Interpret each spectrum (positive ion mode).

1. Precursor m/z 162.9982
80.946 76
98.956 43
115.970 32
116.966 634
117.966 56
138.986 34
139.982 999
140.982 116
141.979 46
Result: Likely inorganic or metal-containing ion. Retention time: 2.9 min.

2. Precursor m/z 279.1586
89.061 44
107.071 43 C4H11O3+ (C12H12O lost)
149.023 999 C8H5O3+ (C8H18O lost)
150.029 100
155.072 43 C8H11O3+ (C8H12O lost)
173.083 91 C8H13O4+ (C8H10 lost)
193.100 42
219.076 246
228.915 37
237.091 89
239.092 42
256.911 73
274.923 44
Result: Ion C16H23O4+, likely [M+H]+ of C16H22O4; structure open. Likely class: Benzene and substituted derivatives. Retention time: 3.1 min.
Ranked candidates for C16H22O4 [M+H]+: Diisobutyl phthalate, CC(C)COC(=O)c1ccccc1C(=O)OCC(C)C 0.04; Dibutyl phthalate, CCCCOC(=O)c1ccccc1C(=O)OCCCC 0.04; Octyl hydrogen phthalate, CCCCCCCCOC(=O)c1ccccc1C(=O)O 0.04; something else 0.88

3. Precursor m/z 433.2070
83.050 72 C5H7O+
111.044 131 C6H7O2+
127.075 41 C7H11O2+
129.055 61 C6H9O3+
155.070 999 C8H11O3+
156.073 96
173.081 224 C8H13O4+
217.107 161 C10H17O5+
389.180 91 C18H29O9+ (C2H4O lost)
433.206 397 C20H33O10+ (precursor)
Result: [M+H]+ of C20H32O10; best candidate, uncertain: 1,4,7,14,17,20-hexaoxacyclohexacosane-8,13,21,26-tetrone, O=C1CCCCC(=O)OCCOCCOC(=O)CCCCC(=O)OCCOCCO1. Likely class: Carboxylic acids and derivatives. Retention time: 3.0 min.
Ranked candidates for C20H32O10 [M+H]+: 1,4,7,14,17,20-hexaoxacyclohexacosane-8,13,21,26-tetrone, O=C1CCCCC(=O)OCCOCCOC(=O)CCCCC(=O)OCCOCCO1 0.67; something else 0.33

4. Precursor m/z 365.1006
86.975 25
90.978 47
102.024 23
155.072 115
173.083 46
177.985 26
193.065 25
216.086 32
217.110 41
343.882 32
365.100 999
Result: Best ion formula, uncertain: C19H18NaO6+. This scan alone may not settle the call. Retention time: 3.1 min.

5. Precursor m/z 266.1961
81.071 62 C6H9+ (C6H19NO5 lost)
85.066 136 C5H9O+ (C7H19NO4 lost)
87.045 220 C4H7O2+ (C8H21NO3 lost)
89.061 148 C4H9O2+ (C8H19NO3 lost)
95.086 36
103.077 999 C5H11O2+ (C7H17NO3 lost)
123.118 60 C9H15+ (C3H13NO5 lost)
129.093 157 C7H13O2+ (C5H15NO3 lost)
133.087 60 C6H13O3+ (C6H15NO2 lost)
147.103 186 C7H15O3+ (C5H13NO2 lost)
173.120 37
216.895 38
244.888 82
249.172 35
Result: Ion C12H28NO5+, likely [M+NH4]+ of C12H24O5; structure open. Likely class: Organooxygen compounds. Retention time: 2.8 min.
Ranked candidates for C12H24O5 [M+NH4]+: 3-[2-[2-[2-(2-methoxyethoxy)ethoxy]ethoxy]ethoxy]prop-1-ene, C=CCOCCOCCOCCOCCOC 0.13; something else 0.87

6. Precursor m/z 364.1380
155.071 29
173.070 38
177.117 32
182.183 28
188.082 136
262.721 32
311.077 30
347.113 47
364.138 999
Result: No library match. Formula candidates: C16H23NNaO7+ (score 0.09, explains 79%). Precursor loses NH3 to 347.113. Retention time: 3.0 min.

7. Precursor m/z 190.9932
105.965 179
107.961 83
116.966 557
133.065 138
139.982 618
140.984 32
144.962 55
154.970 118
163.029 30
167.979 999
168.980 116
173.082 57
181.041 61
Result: Likely inorganic or metal-containing ion. Retention time: 3.1 min.

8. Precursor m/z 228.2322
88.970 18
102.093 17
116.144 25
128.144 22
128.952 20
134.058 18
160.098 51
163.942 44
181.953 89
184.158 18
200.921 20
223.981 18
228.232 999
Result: Best ion formula, uncertain: C14H30NO+. This scan alone may not settle the call. Retention time: 2.8 min.

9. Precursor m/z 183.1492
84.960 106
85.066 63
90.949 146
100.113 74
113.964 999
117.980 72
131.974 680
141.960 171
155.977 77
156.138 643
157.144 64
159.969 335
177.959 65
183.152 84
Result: Composition C10H19N2O+; not identified further. This scan alone may not settle the call. Much of the strong signal is not assigned to this ion. Retention time: 3.1 min.

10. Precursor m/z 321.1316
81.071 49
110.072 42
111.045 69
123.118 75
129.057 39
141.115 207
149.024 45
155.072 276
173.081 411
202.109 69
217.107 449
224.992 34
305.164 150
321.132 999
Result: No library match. No formula scored well. Small ions: 123.118 C9H15+, 81.071 C6H9+. Retention time: 3.0 min.

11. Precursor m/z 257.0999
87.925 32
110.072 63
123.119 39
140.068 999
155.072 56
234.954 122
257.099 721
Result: Composition C10H18NaO6+; not identified further. Another ion of the same compound would help confirm this. Much of the strong signal is not assigned to this ion. Retention time: 3.1 min.

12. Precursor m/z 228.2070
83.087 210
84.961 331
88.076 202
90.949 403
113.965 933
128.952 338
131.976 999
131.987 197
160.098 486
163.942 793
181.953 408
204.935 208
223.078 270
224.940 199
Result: Best ion formula, uncertain: C12H26N3O+. This scan alone may not settle the call. Retention time: 3.1 min.

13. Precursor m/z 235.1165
101.061 252 C5H9O2+ (C5H10O4 lost)
111.046 286 C6H7O2+ (C4H12O4 lost)
129.056 270 C6H9O3+ (C4H10O3 lost)
155.070 715 C8H11O3+ (C2H8O3 lost)
173.081 807 C8H13O4+ (C2H6O2 lost)
179.108 194
183.913 117
201.926 290
203.941 296
213.922 999
217.107 675 C10H17O5+ (H2O lost)
218.113 254
219.935 184
231.936 226
Result: Ion C10H19O6+, likely [M+H]+ of C10H18O6; structure open. Retention time: 3.1 min.
Ranked candidates for C10H18O6 [M+H]+: 6-[2-(2-hydroxyethoxy)ethoxy]-6-oxohexanoic acid, O=C(O)CCCCC(=O)OCCOCCO 0.10; bis(2-hydroxyethyl) hexanedioate, O=C(CCCCC(=O)OCCO)OCCO 0.06; something else 0.84

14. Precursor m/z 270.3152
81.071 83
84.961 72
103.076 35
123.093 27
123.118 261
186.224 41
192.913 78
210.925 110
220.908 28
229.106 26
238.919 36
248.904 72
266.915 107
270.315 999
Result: Best ion formula, uncertain: C18H40N+. This scan alone may not settle the call. Retention time: 2.8 min.

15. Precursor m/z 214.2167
83.087 83 C6H11+ (C7H17NO lost)
84.961 224
88.077 83 C4H10NO+ (C9H18 lost)
99.081 999 C6H11O+ (C7H17N lost)
100.085 72
102.971 37
116.144 277 C7H18N+ (C6H10O lost)
155.072 70
157.026 119
158.929 89
176.938 264
194.949 146
204.937 111
214.216 785 C13H28NO+ (precursor)
Result: Ion C13H28NO+, likely [M+H]+ of C13H27NO; structure open. Retention time: 3.0 min.

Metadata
Source: Homo sapiens
MS platform: Q Exactive
Preparation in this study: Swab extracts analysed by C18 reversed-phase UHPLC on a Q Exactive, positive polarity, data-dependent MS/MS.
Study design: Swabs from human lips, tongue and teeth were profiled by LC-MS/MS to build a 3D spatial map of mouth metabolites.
Method: C18 RP-UHPLC, Q Exactive, positive mode
Material: mouth swab
Dataset: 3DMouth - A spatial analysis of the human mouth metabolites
Keywords: Human, Swab, Mouth, Teeth
